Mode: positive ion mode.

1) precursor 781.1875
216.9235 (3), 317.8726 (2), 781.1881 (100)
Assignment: Reads as siloxane background ion. This scan alone may not settle the call. Observed at 629 s.

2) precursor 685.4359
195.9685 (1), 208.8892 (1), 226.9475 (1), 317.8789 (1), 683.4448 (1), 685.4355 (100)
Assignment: The ion is C42H63NaO4P+. Another ion of the same compound would help confirm this. Observed at 704 s.

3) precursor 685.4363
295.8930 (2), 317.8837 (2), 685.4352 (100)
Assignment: The ion is C42H63NaO4P+. Another ion of the same compound would help confirm this. Observed at 706 s.

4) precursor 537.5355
281.2956 (15, C18H37N2+), 282.2791 (100, C18H36NO+), 283.2828 (22), 299.3055 (19, C18H39N2O+), 300.3116 (3)
Assignment: [M+H]+ of C34H68N2O2; a weak lead is N-[2-(hexadecanoylamino)ethyl]hexadecanamide, CCCCCCCCCCCCCCCC(=O)NCCNC(=O)CCCCCCCCCCCCCCC or something close to it. Class: Fatty Acyls. Observed at 717 s.
Structure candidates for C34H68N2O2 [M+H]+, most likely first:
0.68 N-[2-(hexadecanoylamino)ethyl]hexadecanamide, CCCCCCCCCCCCCCCC(=O)NCCNC(=O)CCCCCCCCCCCCCCC
0.32 other

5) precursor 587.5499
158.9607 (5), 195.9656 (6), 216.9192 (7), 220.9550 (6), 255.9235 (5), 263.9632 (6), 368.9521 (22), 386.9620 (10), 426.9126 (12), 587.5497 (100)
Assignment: Reads as inorganic or metal-containing ion. This scan alone may not settle the call. Observed at 780 s.

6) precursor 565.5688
226.9520 (10), 281.2933 (13), 282.2793 (100, C18H36NO+), 283.2829 (21), 299.3056 (26, C18H39N2O+), 300.3087 (8), 309.3234 (10), 310.3116 (95, C20H40NO+), 311.3151 (17), 327.3367 (30, C20H43N2O+)
Assignment: Ion formula probably C36H73N2O2+. This spectrum alone may not be enough to confirm it. Observed at 785 s.
Structure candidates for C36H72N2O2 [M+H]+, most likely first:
0.11 N-[2-(hexadecanoylamino)ethyl]octadecanamide, CCCCCCCCCCCCCCCCCC(=O)NCCNC(=O)CCCCCCCCCCCCCCC
0.05 CCCCCCCCCCCCCCCC(=O)NCCN(CC)C(=O)CCCCCCCCCCCCCCC (in silico)
0.84 other

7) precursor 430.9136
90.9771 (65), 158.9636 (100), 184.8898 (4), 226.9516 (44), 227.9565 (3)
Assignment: Reads as inorganic or metal-containing ion. Observed at 790 s.

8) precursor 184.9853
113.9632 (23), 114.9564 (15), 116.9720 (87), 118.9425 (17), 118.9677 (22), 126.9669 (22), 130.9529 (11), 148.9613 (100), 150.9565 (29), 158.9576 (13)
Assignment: Reads as inorganic or metal-containing ion. Observed at 795 s.

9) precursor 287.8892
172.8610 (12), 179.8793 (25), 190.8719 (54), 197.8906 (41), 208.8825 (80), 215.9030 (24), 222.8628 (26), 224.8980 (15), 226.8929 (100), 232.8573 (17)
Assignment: Reads as inorganic or metal-containing ion. Observed at 797 s.

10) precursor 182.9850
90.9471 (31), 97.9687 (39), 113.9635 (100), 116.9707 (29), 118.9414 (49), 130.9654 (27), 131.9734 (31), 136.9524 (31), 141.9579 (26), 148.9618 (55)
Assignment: Reads as inorganic or metal-containing ion. Observed at 800 s.

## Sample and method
Mass spectrometer: maXis
Run type: blank
Method: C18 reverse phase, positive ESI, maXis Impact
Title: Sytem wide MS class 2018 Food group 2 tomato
